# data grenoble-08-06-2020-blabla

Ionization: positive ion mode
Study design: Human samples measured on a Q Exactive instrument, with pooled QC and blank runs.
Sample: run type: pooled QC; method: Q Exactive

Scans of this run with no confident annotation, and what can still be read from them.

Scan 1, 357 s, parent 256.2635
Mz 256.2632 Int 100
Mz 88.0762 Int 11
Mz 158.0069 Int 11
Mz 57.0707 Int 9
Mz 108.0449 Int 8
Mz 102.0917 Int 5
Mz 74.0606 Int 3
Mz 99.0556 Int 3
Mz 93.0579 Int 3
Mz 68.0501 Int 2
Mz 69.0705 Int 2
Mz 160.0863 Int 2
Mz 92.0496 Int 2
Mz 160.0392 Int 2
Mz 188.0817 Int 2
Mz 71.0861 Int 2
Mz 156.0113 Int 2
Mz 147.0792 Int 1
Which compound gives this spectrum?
[M+H]+ of C16H33NO; a weak lead is Palmitamide, CCCCCCCCCCCCCCCC(N)=O or something close to it. Estimated probability 0.58.
Candidates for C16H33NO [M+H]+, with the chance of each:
- Palmitamide, CCCCCCCCCCCCCCCC(N)=O (28%)
- not listed (72%)
Peak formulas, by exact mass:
- 57.0707 = C4H9+
- 68.0501 = C4H6N+
- 69.0705 = C5H9+
- 71.0861 = C5H11+
- 74.0606 = C3H8NO+
- 88.0762 = C4H10NO+
- 102.0917 = C5H12NO+
- 256.2632 = precursor

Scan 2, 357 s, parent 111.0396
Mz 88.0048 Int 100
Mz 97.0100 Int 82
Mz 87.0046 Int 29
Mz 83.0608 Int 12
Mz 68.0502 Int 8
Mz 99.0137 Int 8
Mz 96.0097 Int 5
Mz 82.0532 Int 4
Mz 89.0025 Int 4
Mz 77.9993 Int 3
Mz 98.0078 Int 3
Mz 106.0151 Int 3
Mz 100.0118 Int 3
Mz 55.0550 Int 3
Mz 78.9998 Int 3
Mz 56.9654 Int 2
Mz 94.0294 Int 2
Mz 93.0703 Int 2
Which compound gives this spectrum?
No formula scored well. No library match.

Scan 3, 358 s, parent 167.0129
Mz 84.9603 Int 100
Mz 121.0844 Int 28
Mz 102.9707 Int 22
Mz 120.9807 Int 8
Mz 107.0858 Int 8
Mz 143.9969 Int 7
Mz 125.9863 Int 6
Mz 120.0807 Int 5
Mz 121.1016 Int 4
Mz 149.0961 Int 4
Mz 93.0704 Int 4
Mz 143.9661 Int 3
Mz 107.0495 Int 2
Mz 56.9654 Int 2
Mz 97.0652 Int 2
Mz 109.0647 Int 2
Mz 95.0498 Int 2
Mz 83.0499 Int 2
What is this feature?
Reads as inorganic or metal-containing ion. Estimated probability 0.80.
